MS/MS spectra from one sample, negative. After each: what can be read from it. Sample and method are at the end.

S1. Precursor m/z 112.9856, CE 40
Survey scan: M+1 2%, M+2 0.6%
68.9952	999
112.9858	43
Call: Likely Trifluoroacetic acid, O=C(O)C(F)(F)F (C2HF3O2, [M-H]-). Likely class: Carboxylic acids and derivatives. tR 2.7 min.
Peak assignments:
68.9952 CF3- (CO2 lost)
112.9858 precursor
Candidates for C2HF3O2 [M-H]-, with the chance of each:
Trifluoroacetic acid, O=C(O)C(F)(F)F, p=0.81
none of these, p=0.19

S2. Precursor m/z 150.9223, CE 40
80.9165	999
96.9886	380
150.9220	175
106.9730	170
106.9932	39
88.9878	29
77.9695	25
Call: Likely inorganic or metal-containing ion. tR 2.7 min.

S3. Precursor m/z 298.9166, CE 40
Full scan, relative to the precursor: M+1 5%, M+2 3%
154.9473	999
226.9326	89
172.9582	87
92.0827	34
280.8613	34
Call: Likely inorganic or metal-containing ion. tR 2.6 min.

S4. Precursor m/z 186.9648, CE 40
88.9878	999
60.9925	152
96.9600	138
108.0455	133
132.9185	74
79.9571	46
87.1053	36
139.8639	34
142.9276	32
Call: Losses from the precursor: H3PO4 to 88.9878. tR 2.6 min.

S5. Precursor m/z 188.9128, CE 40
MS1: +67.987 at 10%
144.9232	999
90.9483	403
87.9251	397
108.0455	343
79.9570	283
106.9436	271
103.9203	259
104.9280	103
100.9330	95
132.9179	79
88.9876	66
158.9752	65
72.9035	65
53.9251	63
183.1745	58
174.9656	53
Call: Likely inorganic or metal-containing ion. tR 2.6 min.

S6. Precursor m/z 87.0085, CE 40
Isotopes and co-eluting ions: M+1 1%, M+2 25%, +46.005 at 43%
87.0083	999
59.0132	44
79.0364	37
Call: Ion C3H3O3-, likely [M-H]- of C3H4O3; structure open. This scan alone may not settle the call. tR 2.6 min.
Peak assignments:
59.0132 C2H3O2- (CO lost)
87.0083 precursor
Candidates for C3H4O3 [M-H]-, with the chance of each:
Pyruvic acid, CC(=O)C(=O)O, p=0.14
3-Oxopropanoic acid, O=CCC(=O)O, p=0.03
3-hydroxy-3-methyloxiran-2-one, CC1(O)OC1=O, p=0.03
none of these, p=0.80

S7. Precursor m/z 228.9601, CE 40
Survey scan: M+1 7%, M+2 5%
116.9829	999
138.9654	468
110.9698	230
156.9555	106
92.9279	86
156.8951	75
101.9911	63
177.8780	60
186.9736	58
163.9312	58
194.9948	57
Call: Likely inorganic or metal-containing ion. tR 2.8 min.

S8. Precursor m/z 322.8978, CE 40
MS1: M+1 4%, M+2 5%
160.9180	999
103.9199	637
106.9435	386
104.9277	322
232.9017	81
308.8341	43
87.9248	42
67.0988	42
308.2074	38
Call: Likely inorganic or metal-containing ion. tR 2.6 min.

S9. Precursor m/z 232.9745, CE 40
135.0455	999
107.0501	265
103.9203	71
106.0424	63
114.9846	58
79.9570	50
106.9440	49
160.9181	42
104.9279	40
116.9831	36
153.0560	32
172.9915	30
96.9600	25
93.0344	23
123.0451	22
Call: Likely inorganic or metal-containing ion. This scan alone may not settle the call. The spectrum may be mixed. tR 2.7 min.

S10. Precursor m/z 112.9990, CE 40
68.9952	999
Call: Best ion formula, uncertain: C3HN2O3-. This scan alone may not settle the call. Much of the strong signal is not assigned to this ion. The spectrum may be mixed. tR 2.6 min.

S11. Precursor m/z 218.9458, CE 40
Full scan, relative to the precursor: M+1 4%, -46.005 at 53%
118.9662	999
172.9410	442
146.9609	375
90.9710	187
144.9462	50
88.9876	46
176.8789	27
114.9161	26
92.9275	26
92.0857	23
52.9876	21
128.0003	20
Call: Likely inorganic or metal-containing ion. tR 2.6 min.

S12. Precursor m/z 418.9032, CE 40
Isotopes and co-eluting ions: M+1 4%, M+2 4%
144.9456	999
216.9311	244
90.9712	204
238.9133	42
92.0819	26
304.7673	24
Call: Likely inorganic or metal-containing ion. tR 2.8 min.

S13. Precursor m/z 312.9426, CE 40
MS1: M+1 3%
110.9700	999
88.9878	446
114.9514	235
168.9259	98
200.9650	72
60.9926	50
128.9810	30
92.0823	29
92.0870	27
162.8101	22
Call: Likely inorganic or metal-containing ion. tR 2.8 min.

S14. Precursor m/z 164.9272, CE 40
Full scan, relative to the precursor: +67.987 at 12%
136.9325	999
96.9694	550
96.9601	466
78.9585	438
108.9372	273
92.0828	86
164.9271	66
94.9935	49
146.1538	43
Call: Likely inorganic or metal-containing ion. tR 2.8 min.

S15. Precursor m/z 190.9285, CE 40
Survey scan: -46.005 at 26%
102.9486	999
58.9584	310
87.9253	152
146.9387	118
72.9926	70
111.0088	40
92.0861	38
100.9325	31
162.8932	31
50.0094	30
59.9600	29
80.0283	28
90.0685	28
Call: Likely inorganic or metal-containing ion. tR 2.8 min.

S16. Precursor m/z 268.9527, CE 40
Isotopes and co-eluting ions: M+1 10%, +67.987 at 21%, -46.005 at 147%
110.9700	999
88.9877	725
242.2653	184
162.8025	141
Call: Likely inorganic or metal-containing ion. tR 2.8 min.

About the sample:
Organism: Canis lupus familiaris
Mass spectrometer: Thermo Q Exactive Orbitrap
Preparation in this study: Serum (100 µL) precipitated with 8:1:1 acetonitrile:methanol:acetone, dried, reconstituted in 0.1% formic acid; reversed-phase C18-PFP UHPLC, Q Exactive Orbitrap, positive and negative ESI separate injections.
Study design: Serum metabolomes of diabetic dogs were compared with breed-matched healthy control dogs to test whether they resemble human type 1 diabetes. Untargeted LC-MS was run in positive and negative ion modes.
This injection: material: serum; chromatography: Reversed phase; ACE Excel 2 C18-PFP (100 x 2.1mm, 2um)
Dataset: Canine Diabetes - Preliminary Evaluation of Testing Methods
